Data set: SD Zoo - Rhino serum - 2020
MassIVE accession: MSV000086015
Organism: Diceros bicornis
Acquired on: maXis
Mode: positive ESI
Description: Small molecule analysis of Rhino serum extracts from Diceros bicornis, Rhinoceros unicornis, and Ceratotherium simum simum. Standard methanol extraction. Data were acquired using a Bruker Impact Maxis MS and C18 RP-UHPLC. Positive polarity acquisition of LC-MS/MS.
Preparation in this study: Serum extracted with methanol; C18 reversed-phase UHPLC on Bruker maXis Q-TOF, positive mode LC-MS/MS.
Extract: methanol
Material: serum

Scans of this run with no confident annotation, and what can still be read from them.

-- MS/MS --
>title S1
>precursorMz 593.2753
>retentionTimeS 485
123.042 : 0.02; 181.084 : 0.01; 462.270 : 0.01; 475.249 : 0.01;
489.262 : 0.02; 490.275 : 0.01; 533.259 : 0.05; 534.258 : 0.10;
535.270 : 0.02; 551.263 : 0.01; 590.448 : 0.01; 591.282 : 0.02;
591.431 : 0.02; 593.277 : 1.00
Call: Ion formula probably C32H42NaO9+.

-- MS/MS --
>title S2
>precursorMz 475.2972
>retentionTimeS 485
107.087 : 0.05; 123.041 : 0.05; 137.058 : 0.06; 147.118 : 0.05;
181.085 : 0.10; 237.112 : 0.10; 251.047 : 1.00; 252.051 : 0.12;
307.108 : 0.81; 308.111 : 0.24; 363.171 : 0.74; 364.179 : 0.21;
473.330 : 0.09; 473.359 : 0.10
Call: Ion formula probably C28H44O4P+. This scan alone may not settle the call.

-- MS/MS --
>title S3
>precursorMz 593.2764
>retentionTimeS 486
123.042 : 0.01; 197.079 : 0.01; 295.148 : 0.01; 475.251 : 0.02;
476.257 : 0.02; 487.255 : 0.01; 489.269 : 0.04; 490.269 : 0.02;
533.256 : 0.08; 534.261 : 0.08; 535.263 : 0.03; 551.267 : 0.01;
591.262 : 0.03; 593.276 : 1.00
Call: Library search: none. No confident formula. Mass differences fit C2H2O to 551.267, C2H4O2 to 533.256.

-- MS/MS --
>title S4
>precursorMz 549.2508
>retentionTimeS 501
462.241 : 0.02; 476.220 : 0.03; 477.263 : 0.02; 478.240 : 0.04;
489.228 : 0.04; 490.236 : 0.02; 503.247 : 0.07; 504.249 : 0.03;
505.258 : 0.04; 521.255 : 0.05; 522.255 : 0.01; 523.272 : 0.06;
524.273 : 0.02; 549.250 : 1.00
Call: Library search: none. No confident formula. Mass differences fit CO to 521.255, CH2O2 to 503.247, C2H4O2 to 489.228.

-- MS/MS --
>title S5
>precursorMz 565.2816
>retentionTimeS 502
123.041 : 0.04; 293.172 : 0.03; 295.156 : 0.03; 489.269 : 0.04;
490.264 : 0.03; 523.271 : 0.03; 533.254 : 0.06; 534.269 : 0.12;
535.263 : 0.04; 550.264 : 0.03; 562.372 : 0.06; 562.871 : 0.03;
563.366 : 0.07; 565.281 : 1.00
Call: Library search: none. No confident formula. Mass differences fit CH4O to 533.254, C2H2O to 523.271.

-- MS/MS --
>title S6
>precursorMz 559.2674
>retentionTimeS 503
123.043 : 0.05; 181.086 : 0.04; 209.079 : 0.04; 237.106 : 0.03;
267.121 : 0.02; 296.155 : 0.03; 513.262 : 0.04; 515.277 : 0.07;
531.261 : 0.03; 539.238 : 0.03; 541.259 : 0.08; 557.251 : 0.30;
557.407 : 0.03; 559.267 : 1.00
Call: Ion formula probably C33H36N4NaO3+. This scan alone may not settle the call.

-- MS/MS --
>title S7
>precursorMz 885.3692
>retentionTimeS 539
119.087 : 0.49 = C9H11+; 377.056 : 0.08; 455.106 : 0.08; 495.134 : 0.06;
571.168 : 0.08; 649.214 : 0.17; 650.209 : 0.10; 689.244 : 0.25;
690.251 : 0.14; 767.292 : 0.49; 768.292 : 0.26; 807.320 : 0.32 = C47H53O8P2+ loss of C6H6;
808.325 : 0.21; 885.370 : 1.00 = precursor
Call: Tentatively CC(C)(c1ccccc1)c1ccc(OP2(=O)OCC3(CO2)COP(=O)(Oc2ccc(C(C)(C)c4ccccc4)cc2C(C)(C)c2ccccc2)OC3)c(C(C)(C)c2ccccc2)c1 (C53H58O8P2, [M+H]+).
Candidates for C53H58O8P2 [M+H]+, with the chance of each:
- CC(C)(c1ccccc1)c1ccc(OP2(=O)OCC3(CO2)COP(=O)(Oc2ccc(C(C)(C)c4ccccc4)cc2C(C)(C)c2ccccc2)OC3)c(C(C)(C)c2ccccc2)c1, p=0.54
- not listed, p=0.46

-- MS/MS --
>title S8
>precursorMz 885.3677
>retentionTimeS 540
119.086 : 0.60 = C9H11+; 377.058 : 0.12; 455.102 : 0.10; 649.211 : 0.23;
650.215 : 0.07; 689.241 : 0.25 = C38H43O8P2+; 690.247 : 0.12; 729.268 : 0.09;
767.290 : 0.55; 768.293 : 0.23; 769.298 : 0.06; 807.322 : 0.30 = C47H53O8P2+ loss of C6H6;
808.324 : 0.20; 885.366 : 1.00 = precursor
Call: Tentatively CC(C)(c1ccccc1)c1ccc(OP2(=O)OCC3(CO2)COP(=O)(Oc2ccc(C(C)(C)c4ccccc4)cc2C(C)(C)c2ccccc2)OC3)c(C(C)(C)c2ccccc2)c1 (C53H58O8P2, [M+H]+).
Candidates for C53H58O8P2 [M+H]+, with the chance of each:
- CC(C)(c1ccccc1)c1ccc(OP2(=O)OCC3(CO2)COP(=O)(Oc2ccc(C(C)(C)c4ccccc4)cc2C(C)(C)c2ccccc2)OC3)c(C(C)(C)c2ccccc2)c1, p=0.55
- not listed, p=0.45

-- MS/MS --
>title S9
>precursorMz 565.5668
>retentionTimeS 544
123.044 : 0.11 = C7H7O2+; 181.083 : 0.07; 267.121 : 0.06; 275.130 : 0.06;
281.298 : 0.11 = C18H37N2+; 282.281 : 0.89 = C18H36NO+; 283.283 : 0.19; 293.175 : 0.06;
299.308 : 0.21 = C18H39N2O+; 309.327 : 0.30 = C20H41N2+; 310.311 : 1.00 = C20H40NO+; 311.316 : 0.22;
323.143 : 0.07; 327.336 : 0.14
Call: [M+H]+ of C36H72N2O2; probably N-[2-(hexadecanoylamino)ethyl]octadecanamide, CCCCCCCCCCCCCCCCCC(=O)NCCNC(=O)CCCCCCCCCCCCCCC or a near isomer.
Candidates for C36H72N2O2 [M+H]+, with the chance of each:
- N-[2-(hexadecanoylamino)ethyl]octadecanamide, CCCCCCCCCCCCCCCCCC(=O)NCCNC(=O)CCCCCCCCCCCCCCC, p=0.71
- not listed, p=0.29

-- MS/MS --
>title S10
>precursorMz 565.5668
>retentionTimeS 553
237.107 : 0.05; 265.107 : 0.05; 281.295 : 0.16 = C18H37N2+; 282.279 : 1.00 = C18H36NO+;
283.285 : 0.19; 299.306 : 0.23 = C18H39N2O+; 300.309 : 0.05; 309.329 : 0.18 = C20H41N2+;
310.311 : 0.89 = C20H40NO+; 311.317 : 0.22; 312.322 : 0.04; 327.337 : 0.31 = C20H43N2O+;
328.344 : 0.06; 565.563 : 0.05
Call: [M+H]+ of C36H72N2O2; probably N-[2-(hexadecanoylamino)ethyl]octadecanamide, CCCCCCCCCCCCCCCCCC(=O)NCCNC(=O)CCCCCCCCCCCCCCC or a near isomer.
Candidates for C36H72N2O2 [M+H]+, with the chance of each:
- N-[2-(hexadecanoylamino)ethyl]octadecanamide, CCCCCCCCCCCCCCCCCC(=O)NCCNC(=O)CCCCCCCCCCCCCCC, p=0.72
- not listed, p=0.28

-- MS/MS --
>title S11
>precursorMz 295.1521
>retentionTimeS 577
90.978 : 0.08; 123.042 : 0.20 = C5H8NaO2+; 137.057 : 0.12; 179.068 : 0.78 = C8H12NaO3+;
180.070 : 0.05; 195.100 : 0.15 = C9H16NaO3+; 235.094 : 0.18 = C11H16NaO4+ loss of C3H8O; 235.134 : 0.07;
237.110 : 1.00 = C11H18NaO4+ loss of C3H6O; 238.114 : 0.07; 240.115 : 0.06; 293.138 : 0.17;
293.175 : 0.10; 295.153 : 0.19 = precursor
Call: Ion formula probably C14H24NaO5+.
Candidates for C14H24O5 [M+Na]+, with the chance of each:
- 1,2-bis[(4S)-2,2-dimethyl-1,3-dioxolan-4-yl]but-3-en-2-ol, C=CC(O)(CC1COC(C)(C)O1)C1COC(C)(C)O1, p=0.16
- not listed, p=0.84

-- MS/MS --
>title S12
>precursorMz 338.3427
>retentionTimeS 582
83.087 : 0.94 = C6H11+; 88.077 : 0.46 = C4H10NO+; 95.086 : 0.96 = C7H11+; 97.066 : 0.44 = C6H9O+;
97.102 : 0.89 = C7H13+; 100.076 : 0.52 = C5H10NO+; 109.102 : 0.57 = C8H13+; 111.082 : 0.62 = C7H11O+;
114.092 : 0.58 = C6H12NO+; 121.102 : 1.00 = C9H13+; 128.107 : 0.41 = C7H14NO+; 135.117 : 0.95 = C10H15+;
149.133 : 0.65 = C11H17+; 338.343 : 0.68 = precursor
Call: Likely formula C22H43NO ([M+H]+, ion C22H44NO+). Class: Fatty Acyls.

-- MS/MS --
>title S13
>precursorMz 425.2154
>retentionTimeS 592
121.064 : 0.19 = C6H10NaO+; 123.044 : 0.34; 137.059 : 0.26 = C6H10NaO2+; 177.088 : 0.24;
179.068 : 0.42 = C8H12NaO3+; 181.084 : 0.30 = C8H14NaO3+; 193.085 : 0.18 = C9H14NaO3+; 195.099 : 0.32 = C9H16NaO3+;
197.079 : 0.21 = C8H14NaO4+; 223.097 : 0.22 = C12H15O4+; 235.128 : 0.18; 237.111 : 1.00 = C11H18NaO4+;
295.152 : 0.35 = C14H24NaO5+; 425.215 : 0.26 = precursor
Call: Likely formula C20H34O8 ([M+Na]+, ion C20H34NaO8+).

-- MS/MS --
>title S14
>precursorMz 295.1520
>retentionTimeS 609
123.042 : 0.18 = C5H8NaO2+; 137.057 : 0.07; 165.089 : 0.06 = C8H14NaO2+; 179.068 : 0.88 = C8H12NaO3+;
180.073 : 0.11; 195.098 : 0.24; 221.116 : 0.05 = C11H18NaO3+ loss of C3H6O2; 235.094 : 0.23 = C11H16NaO4+ loss of C3H8O;
235.131 : 0.05 = C12H20NaO3+ loss of C2H4O2; 237.110 : 1.00 = C11H18NaO4+ loss of C3H6O; 238.113 : 0.08; 293.136 : 0.18;
293.175 : 0.08; 295.154 : 0.16 = precursor
Call: Ion formula probably C14H24NaO5+.
Candidates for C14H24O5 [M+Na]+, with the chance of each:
- 1,2-bis[(4S)-2,2-dimethyl-1,3-dioxolan-4-yl]but-3-en-2-ol, C=CC(O)(CC1COC(C)(C)O1)C1COC(C)(C)O1, p=0.16
- not listed, p=0.84

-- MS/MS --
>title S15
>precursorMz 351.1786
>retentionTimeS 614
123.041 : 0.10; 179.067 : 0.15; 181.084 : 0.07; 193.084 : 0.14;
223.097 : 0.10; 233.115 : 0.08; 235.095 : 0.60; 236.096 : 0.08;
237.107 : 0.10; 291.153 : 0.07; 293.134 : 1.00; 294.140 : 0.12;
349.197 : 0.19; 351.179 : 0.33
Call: Ion formula probably C17H28NaO6+. This scan alone may not settle the call.

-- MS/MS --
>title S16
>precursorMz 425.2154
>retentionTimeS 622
123.042 : 0.50 = C5H8NaO2+; 163.075 : 0.17; 179.068 : 0.38 = C8H12NaO3+; 181.085 : 0.24 = C8H14NaO3+;
193.084 : 0.33 = C9H14NaO3+; 195.100 : 0.41 = C9H16NaO3+; 235.132 : 0.21 = C12H20NaO3+; 237.109 : 1.00 = C11H18NaO4+;
251.128 : 0.16; 293.138 : 0.16 = C14H22NaO5+; 295.151 : 0.33 = C14H24NaO5+; 365.194 : 0.21 = C18H30NaO6+ loss of C2H4O2;
423.199 : 0.21; 425.216 : 0.25 = precursor
Call: Likely formula C20H34O8 ([M+Na]+, ion C20H34NaO8+).

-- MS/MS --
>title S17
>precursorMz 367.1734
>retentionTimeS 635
121.062 : 0.31 = C6H10NaO+; 123.041 : 0.27; 137.058 : 0.18 = C6H10NaO2+; 179.070 : 0.40 = C8H12NaO3+;
193.084 : 0.22 = C9H14NaO3+; 223.096 : 0.24; 235.130 : 0.18 = C12H20NaO3+; 237.111 : 1.00 = C11H18NaO4+;
307.152 : 0.27 = C15H24NaO5+ loss of C2H4O2; 309.130 : 0.16; 309.167 : 0.20 = C15H26NaO5+ loss of C2H2O2; 365.158 : 0.16;
365.194 : 0.24; 367.173 : 0.19 = precursor
Call: Likely formula C17H28O7 ([M+Na]+, ion C17H28NaO7+). This scan alone may not settle the call.

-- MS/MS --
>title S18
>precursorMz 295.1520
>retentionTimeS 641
90.980 : 0.04 = C3NaO2+; 123.042 : 0.15 = C5H8NaO2+; 179.069 : 1.00 = C8H12NaO3+; 180.071 : 0.07;
181.079 : 0.06; 195.100 : 0.20 = C9H16NaO3+; 221.115 : 0.05 = C11H18NaO3+ loss of C3H6O2; 223.095 : 0.04 = C10H16NaO4+ loss of C4H8O;
235.098 : 0.16; 237.110 : 0.93 = C11H18NaO4+ loss of C3H6O; 238.114 : 0.11; 293.137 : 0.09;
293.174 : 0.10; 295.152 : 0.18 = precursor
Call: Ion formula probably C14H24NaO5+.
Candidates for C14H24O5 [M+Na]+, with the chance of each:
- 1,2-bis[(4S)-2,2-dimethyl-1,3-dioxolan-4-yl]but-3-en-2-ol, C=CC(O)(CC1COC(C)(C)O1)C1COC(C)(C)O1, p=0.16
- not listed, p=0.84

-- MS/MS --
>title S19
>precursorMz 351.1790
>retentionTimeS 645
123.043 : 0.09 = C5H8NaO2+; 163.071 : 0.09; 179.068 : 0.14 = C8H12NaO3+; 181.085 : 0.09 = C8H14NaO3+;
193.087 : 0.16 = C11H13O3+; 235.094 : 0.70 = C11H16NaO4+; 236.100 : 0.09; 237.111 : 0.24 = C11H18NaO4+;
291.155 : 0.14; 293.137 : 1.00 = C14H22NaO5+ loss of C3H6O; 294.140 : 0.19; 295.152 : 0.09 = C14H24NaO5+ loss of C3H4O;
349.187 : 0.17; 351.177 : 0.56 = precursor
Call: Likely formula C17H28O6 ([M+Na]+, ion C17H28NaO6+).

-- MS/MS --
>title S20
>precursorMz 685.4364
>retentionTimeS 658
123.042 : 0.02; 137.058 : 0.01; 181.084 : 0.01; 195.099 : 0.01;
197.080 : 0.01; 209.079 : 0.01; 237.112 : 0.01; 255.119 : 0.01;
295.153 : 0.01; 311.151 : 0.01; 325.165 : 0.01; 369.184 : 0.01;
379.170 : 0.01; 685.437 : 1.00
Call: Ion formula probably C42H63NaO4P+. Another ion of the same compound would help confirm this.

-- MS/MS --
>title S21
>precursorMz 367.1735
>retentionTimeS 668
121.063 : 0.28 = C6H10NaO+; 123.043 : 0.33 = C5H8NaO2+; 165.050 : 0.17; 179.068 : 0.77 = C8H12NaO3+;
181.084 : 0.30 = C8H14NaO3+; 183.063 : 0.23 = C7H12NaO4+; 193.083 : 0.23 = C9H14NaO3+; 209.079 : 0.29 = C9H14NaO4+;
223.095 : 0.16 = C10H16NaO4+; 237.110 : 1.00 = C11H18NaO4+; 251.125 : 0.18 = C12H20NaO4+; 309.172 : 0.17 = C17H25O5+ loss of H3NaO2;
365.191 : 0.32; 367.173 : 0.17 = precursor
Call: Likely formula C17H28O7 ([M+Na]+, ion C17H28NaO7+). This scan alone may not settle the call.

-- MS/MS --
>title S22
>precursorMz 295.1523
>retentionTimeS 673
90.978 : 0.15; 123.042 : 0.16 = C5H8NaO2+; 158.965 : 0.08; 179.069 : 0.93 = C8H12NaO3+;
180.071 : 0.06; 195.099 : 0.23 = C9H16NaO3+; 235.094 : 0.24; 235.132 : 0.07 = C12H20NaO3+ loss of C2H4O2;
236.097 : 0.05; 237.110 : 1.00 = C11H18NaO4+ loss of C3H6O; 238.113 : 0.10; 293.137 : 0.11;
293.174 : 0.05; 295.152 : 0.15 = precursor
Call: Ion formula probably C14H24NaO5+.
Candidates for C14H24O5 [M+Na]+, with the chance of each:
- 1,2-bis[(4S)-2,2-dimethyl-1,3-dioxolan-4-yl]but-3-en-2-ol, C=CC(O)(CC1COC(C)(C)O1)C1COC(C)(C)O1, p=0.16
- not listed, p=0.84

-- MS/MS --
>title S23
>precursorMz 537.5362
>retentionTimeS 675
123.041 : 0.04; 181.084 : 0.03; 193.083 : 0.02; 195.099 : 0.03;
237.110 : 0.05; 251.128 : 0.03; 281.296 : 0.16 = C18H37N2+; 282.281 : 1.00 = C18H36NO+;
283.284 : 0.18; 295.150 : 0.03; 299.308 : 0.20 = C18H39N2O+; 300.311 : 0.04;
537.532 : 0.03
Call: Likely formula C34H68N2O2 ([M+H]+, ion C34H69N2O2+). This scan alone may not settle the call.
Candidates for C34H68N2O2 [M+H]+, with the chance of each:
- N-[2-(hexadecanoylamino)ethyl]hexadecanamide, CCCCCCCCCCCCCCCC(=O)NCCNC(=O)CCCCCCCCCCCCCCC, p=0.44
- not listed, p=0.56

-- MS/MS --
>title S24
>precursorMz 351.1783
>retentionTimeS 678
123.042 : 0.24 = C5H8NaO2+; 179.068 : 0.14 = C8H12NaO3+; 193.086 : 0.09; 209.081 : 0.09;
223.093 : 0.11; 233.116 : 0.16 = C12H18NaO3+; 235.096 : 0.65 = C11H16NaO4+; 237.108 : 0.19;
291.154 : 0.09; 293.135 : 1.00 = C14H22NaO5+ loss of C3H6O; 294.140 : 0.18; 349.161 : 0.18;
349.198 : 0.12; 351.177 : 0.64 = precursor
Call: Likely formula C17H28O6 ([M+Na]+, ion C17H28NaO6+).

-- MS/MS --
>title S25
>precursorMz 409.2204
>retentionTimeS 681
123.043 : 0.23 = C5H8NaO2+; 177.089 : 0.22 = C9H14NaO2+; 179.068 : 0.68 = C8H12NaO3+; 193.085 : 0.32 = C9H14NaO3+;
195.100 : 0.24 = C9H16NaO3+; 209.082 : 0.18 = C11H13O4+; 221.117 : 0.21; 223.096 : 0.31 = C10H16NaO4+;
235.131 : 0.31 = C12H20NaO3+; 237.111 : 1.00 = C11H18NaO4+; 291.156 : 0.22 = C15H24NaO4+; 351.178 : 0.38 = C17H28NaO6+ loss of C3H6O;
407.204 : 0.33; 409.218 : 0.47 = precursor
Call: Ion formula probably C20H34NaO7+. This spectrum alone may not be enough to confirm it.

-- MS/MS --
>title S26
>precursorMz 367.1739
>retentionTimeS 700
121.063 : 0.30 = C6H10NaO+; 123.042 : 0.45 = C5H8NaO2+; 137.057 : 0.15 = C6H10NaO2+; 179.068 : 0.60 = C8H12NaO3+;
181.082 : 0.19; 183.064 : 0.16 = C7H12NaO4+; 193.084 : 0.30 = C9H14NaO3+; 195.101 : 0.21 = C9H16NaO3+;
197.078 : 0.15 = C8H14NaO4+; 209.080 : 0.17 = C9H14NaO4+; 237.110 : 1.00 = C11H18NaO4+; 293.135 : 0.15 = C14H22NaO5+ loss of C3H6O2;
309.169 : 0.15; 365.193 : 0.18
Call: Likely formula C17H28O7 ([M+Na]+, ion C17H28NaO7+). This scan alone may not settle the call.

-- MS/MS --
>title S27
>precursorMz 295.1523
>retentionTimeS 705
90.977 : 0.21; 123.042 : 0.13 = C5H8NaO2+; 137.057 : 0.05 = C6H10NaO2+; 158.192 : 0.05;
179.068 : 1.00 = C8H12NaO3+; 180.070 : 0.08; 195.099 : 0.16 = C9H16NaO3+; 235.095 : 0.15 = C11H16NaO4+ loss of C3H8O;
235.130 : 0.10 = C12H20NaO3+ loss of C2H4O2; 237.111 : 0.87 = C11H18NaO4+ loss of C3H6O; 238.113 : 0.07; 293.138 : 0.11;
293.177 : 0.06; 295.153 : 0.13 = precursor
Call: Ion formula probably C14H24NaO5+.
Candidates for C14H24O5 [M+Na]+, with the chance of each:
- 1,2-bis[(4S)-2,2-dimethyl-1,3-dioxolan-4-yl]but-3-en-2-ol, C=CC(O)(CC1COC(C)(C)O1)C1COC(C)(C)O1, p=0.16
- not listed, p=0.84

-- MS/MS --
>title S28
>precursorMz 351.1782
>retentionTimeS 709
123.042 : 0.20 = C5H8NaO2+; 179.070 : 0.12 = C8H12NaO3+; 181.085 : 0.13 = C8H14NaO3+; 193.083 : 0.11;
209.078 : 0.09 = C9H14NaO4+; 223.094 : 0.14 = C10H16NaO4+; 235.095 : 0.69 = C11H16NaO4+; 237.111 : 0.18 = C11H18NaO4+;
291.157 : 0.11 = C15H24NaO4+ loss of C2H4O2; 293.137 : 1.00 = C14H22NaO5+ loss of C3H6O; 294.139 : 0.10; 295.153 : 0.12 = C14H24NaO5+ loss of C3H4O;
349.170 : 0.10; 351.180 : 0.35 = precursor
Call: Likely formula C17H28O6 ([M+Na]+, ion C17H28NaO6+).

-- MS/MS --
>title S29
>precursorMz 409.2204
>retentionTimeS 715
123.042 : 0.33 = C5H8NaO2+; 177.090 : 0.23 = C9H14NaO2+; 179.069 : 0.61 = C8H12NaO3+; 181.084 : 0.19 = C8H14NaO3+;
195.098 : 0.39; 223.092 : 0.20; 237.112 : 1.00; 291.159 : 0.32;
293.137 : 0.33 = C14H22NaO5+; 295.152 : 0.20 = C14H24NaO5+; 351.181 : 0.48; 407.206 : 0.31;
407.242 : 0.22; 409.217 : 0.43
Call: Ion formula probably C20H34NaO7+. This spectrum alone may not be enough to confirm it.
